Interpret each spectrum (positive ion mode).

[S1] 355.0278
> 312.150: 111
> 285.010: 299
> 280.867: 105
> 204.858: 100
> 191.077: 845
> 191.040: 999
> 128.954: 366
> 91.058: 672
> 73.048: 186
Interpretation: Ranked ion formulas (unconfirmed): C16H13ClN2NaO2S+ (73% of fragment height). The spectrum may be mixed. Retention 0.4 min.

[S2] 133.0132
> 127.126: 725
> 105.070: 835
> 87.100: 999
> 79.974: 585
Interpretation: Ion formula probably C4H5O5+. Retention 1.3 min.

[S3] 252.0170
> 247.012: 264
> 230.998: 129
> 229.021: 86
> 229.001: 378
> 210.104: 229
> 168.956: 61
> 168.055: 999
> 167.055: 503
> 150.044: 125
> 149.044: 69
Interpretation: Unknown. Retention 1.2 min.

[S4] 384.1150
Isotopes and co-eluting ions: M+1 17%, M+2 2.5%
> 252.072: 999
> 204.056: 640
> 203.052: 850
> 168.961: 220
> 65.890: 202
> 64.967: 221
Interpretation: [M+H]+ of C14H17N5O8; best candidate, uncertain: S-N6-succinyladenosine, O=C(O)CC(Nc1ncnc2c1ncn2C1OC(CO)C(O)C1O)C(=O)O. This scan alone may not settle the call. Confidence 0.57. Retention 0.2 min.
Possible structures for C14H17N5O8 [M+H]+ (probability): S-N6-succinyladenosine, O=C(O)CC(Nc1ncnc2c1ncn2C1OC(CO)C(O)C1O)C(=O)O: 57%; none of these: 43%

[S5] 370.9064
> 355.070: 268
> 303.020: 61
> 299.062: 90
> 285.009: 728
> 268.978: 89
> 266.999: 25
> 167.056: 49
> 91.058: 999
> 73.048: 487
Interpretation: Reads as siloxane background ion. Confidence 0.95. The spectrum may be mixed. Retention 2.2 min.

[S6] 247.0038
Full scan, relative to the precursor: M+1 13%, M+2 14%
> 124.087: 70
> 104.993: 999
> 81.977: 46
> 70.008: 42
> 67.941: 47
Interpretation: Ranked ion formulas (unconfirmed): C5H12O7PS+ (53% of fragment height). Retention 1.0 min.

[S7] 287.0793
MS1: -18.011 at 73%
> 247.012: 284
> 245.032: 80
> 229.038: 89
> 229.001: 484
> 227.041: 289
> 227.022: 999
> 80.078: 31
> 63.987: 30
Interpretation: Ranked ion formulas (unconfirmed): C11H16N2O5P+ (62% of fragment height). Retention 1.6 min.

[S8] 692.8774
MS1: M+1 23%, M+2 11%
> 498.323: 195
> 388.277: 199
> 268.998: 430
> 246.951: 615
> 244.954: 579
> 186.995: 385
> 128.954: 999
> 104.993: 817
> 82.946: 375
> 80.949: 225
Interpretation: Reads as inorganic or metal-containing ion. Confidence 0.80. Retention 0.3 min.

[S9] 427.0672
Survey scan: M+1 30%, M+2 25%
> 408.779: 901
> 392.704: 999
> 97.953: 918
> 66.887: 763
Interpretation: Reads as inorganic or metal-containing ion. Confidence 0.65. Retention 1.5 min.

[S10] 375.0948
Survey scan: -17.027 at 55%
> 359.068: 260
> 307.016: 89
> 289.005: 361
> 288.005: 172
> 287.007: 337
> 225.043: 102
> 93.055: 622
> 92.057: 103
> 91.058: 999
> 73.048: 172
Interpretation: Unknown. Retention 2.3 min.

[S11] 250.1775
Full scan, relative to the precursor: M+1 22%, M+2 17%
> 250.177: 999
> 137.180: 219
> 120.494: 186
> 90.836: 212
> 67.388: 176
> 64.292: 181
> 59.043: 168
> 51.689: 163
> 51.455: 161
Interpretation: Ion formula probably C13H25NNaO2+. Another ion of the same compound would help confirm this. Some main peaks are unassigned, so the spectrum may be mixed. Retention 0.3 min.

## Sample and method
Sample origin: Homo sapiens
Mass spectrometer: Thermo Scientific Q Exactive Orbitrap
Clinical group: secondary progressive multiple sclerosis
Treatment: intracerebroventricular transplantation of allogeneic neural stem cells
Material: cerebrospinal fluid
Method: lipidomics positive mode
Time: run-in start (before transplantation)
Sample: time group: START
Dataset: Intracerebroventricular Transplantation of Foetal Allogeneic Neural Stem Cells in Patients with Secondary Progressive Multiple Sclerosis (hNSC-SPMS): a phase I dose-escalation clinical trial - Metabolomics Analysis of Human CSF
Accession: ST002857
